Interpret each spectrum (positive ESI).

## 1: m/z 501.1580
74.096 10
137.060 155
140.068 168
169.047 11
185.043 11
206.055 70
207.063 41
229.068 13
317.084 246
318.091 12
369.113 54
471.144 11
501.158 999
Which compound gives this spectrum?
Tentatively COc1cc(OC)c(OC2OC(COC3OCC(O)(CO)C3O)C(O)C(O)C2O)c(OC)c1 or a related isomer (C20H30O13, [M+Na]+). Likely class: Organooxygen compounds. Estimated probability 0.51. tR 0.5 min.

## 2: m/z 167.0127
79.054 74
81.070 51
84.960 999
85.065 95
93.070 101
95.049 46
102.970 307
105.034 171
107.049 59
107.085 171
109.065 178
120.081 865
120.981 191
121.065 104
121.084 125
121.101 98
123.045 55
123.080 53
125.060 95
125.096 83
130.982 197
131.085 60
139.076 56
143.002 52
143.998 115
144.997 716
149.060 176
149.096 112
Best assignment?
Likely inorganic or metal-containing ion. This scan alone may not settle the call. Estimated probability 0.78. tR 0.6 min.

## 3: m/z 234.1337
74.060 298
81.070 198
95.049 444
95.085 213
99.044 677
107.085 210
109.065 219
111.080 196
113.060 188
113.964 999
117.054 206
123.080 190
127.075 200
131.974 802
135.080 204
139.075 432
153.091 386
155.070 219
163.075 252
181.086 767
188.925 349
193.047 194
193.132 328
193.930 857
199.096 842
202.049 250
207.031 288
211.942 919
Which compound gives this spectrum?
Losses from the precursor: H2O + NH3 to 199.096. The ion is C10H20NO5+. Estimated probability 0.93. tR 0.6 min.

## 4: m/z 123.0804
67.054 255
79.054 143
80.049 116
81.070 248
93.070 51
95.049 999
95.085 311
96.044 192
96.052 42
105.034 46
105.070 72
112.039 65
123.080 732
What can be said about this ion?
Losses from the precursor: CO to 95.085, C2H4 to 95.049, C2H2O to 81.070. Ion C8H11O+, likely [M+H]+ of C8H10O; structure open. Estimated probability 0.85. tR 0.6 min.

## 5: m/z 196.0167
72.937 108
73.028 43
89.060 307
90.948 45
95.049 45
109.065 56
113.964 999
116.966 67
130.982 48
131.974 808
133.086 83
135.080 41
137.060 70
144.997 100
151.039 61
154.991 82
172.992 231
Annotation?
Likely metal adduct ion. Estimated probability 0.68. tR 0.6 min.

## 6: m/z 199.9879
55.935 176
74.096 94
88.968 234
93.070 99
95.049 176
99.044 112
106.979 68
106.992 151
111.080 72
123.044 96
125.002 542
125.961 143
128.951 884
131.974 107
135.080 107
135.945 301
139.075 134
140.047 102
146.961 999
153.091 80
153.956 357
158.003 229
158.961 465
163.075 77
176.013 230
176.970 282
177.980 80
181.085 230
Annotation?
Reads as iron adduct ion (FeC5H8N2O3+). Estimated probability 0.95. tR 0.6 min.

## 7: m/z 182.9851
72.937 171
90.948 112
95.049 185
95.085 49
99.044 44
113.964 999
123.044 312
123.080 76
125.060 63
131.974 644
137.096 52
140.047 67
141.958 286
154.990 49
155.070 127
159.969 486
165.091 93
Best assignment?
Reads as iron adduct ion (FeC5H7N2O2+). Estimated probability 0.88. tR 0.6 min.

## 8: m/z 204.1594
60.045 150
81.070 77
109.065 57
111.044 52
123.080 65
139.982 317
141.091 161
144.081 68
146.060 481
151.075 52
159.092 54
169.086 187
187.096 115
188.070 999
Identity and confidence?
Tentative composition C10H22NO3+. The call may need more than this one scan. Some main peaks are unassigned, so the spectrum may be mixed. tR 0.6 min.

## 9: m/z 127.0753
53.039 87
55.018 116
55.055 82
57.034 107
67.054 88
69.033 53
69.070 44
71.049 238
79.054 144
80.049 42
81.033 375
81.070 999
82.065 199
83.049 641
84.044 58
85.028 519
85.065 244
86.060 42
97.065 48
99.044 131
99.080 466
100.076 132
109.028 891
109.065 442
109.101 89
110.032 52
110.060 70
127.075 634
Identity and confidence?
Losses from the precursor: H2O to 109.065, CO to 99.080, C3H6 to 85.028, CH2O2 to 81.070. Ion C7H11O2+, likely [M+H]+ of C7H10O2; structure open. Estimated probability 0.80. tR 0.7 min.

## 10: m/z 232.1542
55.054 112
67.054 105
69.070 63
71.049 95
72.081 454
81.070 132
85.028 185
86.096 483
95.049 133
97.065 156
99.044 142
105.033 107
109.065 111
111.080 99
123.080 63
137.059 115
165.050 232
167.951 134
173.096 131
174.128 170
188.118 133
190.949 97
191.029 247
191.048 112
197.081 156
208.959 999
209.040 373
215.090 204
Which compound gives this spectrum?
Losses from the precursor: C6H10O4 to 86.096. The ion is C11H22NO4+. This scan alone may not settle the call. Some main peaks are unassigned, so the spectrum may be mixed. tR 0.7 min.

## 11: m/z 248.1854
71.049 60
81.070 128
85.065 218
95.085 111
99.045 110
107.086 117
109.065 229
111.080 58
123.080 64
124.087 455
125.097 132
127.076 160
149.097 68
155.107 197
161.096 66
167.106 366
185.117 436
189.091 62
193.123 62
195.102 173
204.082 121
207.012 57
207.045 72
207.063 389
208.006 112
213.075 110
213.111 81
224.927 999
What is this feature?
Tentative composition C12H26NO4+. tR 0.7 min.

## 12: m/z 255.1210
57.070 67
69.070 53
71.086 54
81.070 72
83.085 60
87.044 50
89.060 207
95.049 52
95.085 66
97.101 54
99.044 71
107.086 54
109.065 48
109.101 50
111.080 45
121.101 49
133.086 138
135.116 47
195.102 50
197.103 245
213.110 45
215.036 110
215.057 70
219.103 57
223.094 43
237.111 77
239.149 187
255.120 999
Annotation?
Losses from the precursor: H2O to 237.111, CH4O to 223.094, C2H2O to 213.110. Tentative composition C11H20NaO5+. This scan alone may not settle the call. Estimated probability 0.70. tR 0.7 min.

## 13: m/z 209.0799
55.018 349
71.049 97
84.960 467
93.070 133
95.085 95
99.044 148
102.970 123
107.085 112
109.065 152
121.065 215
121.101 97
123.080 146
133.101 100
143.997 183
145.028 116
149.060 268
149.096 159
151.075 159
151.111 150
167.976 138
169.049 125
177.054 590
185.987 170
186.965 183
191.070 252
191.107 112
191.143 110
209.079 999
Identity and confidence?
Losses from the precursor: H2O to 191.070, CH4O to 177.054, C2H4O2 to 149.060, C3H2O3 to 123.080. Low-mass fragments fit 151.075 C9H11O2+, 149.096 C10H13O+, 121.065 C8H9O+, 109.065 C7H9O+, 55.018 C3H3O+. No confident formula. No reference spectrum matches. tR 0.7 min.

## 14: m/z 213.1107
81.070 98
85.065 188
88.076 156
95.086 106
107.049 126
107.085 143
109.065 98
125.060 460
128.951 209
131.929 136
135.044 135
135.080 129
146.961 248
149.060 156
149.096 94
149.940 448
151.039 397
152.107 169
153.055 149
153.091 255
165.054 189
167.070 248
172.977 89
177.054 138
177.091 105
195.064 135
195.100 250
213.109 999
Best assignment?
Losses from the precursor: H2O to 195.100, 2 H2O to 177.091, C2H6O to 167.070, C2H4O2 to 153.091. Low-mass fragments fit 153.055 C8H9O3+, 152.107 C9H14NO+, 125.060 C7H9O2+, 88.076 C4H10NO+, 85.065 C5H9O+. No confident formula. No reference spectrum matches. tR 0.7 min.

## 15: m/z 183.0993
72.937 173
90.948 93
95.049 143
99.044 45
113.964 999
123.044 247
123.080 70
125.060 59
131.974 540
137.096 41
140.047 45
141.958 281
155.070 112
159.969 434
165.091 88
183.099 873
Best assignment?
Tentative composition C6H11N6O+. This scan alone may not settle the call. Some main peaks are unassigned, so the spectrum may be mixed. tR 0.7 min.

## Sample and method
Source given for the study: built environment
Acquired on: Q Exactive
Extract: 50% ethanol
Material: metal surface swab
Method: C18 positive ESI Q Exactive Plus
Setting: office building
Surface location: elevator_floorButton
Title: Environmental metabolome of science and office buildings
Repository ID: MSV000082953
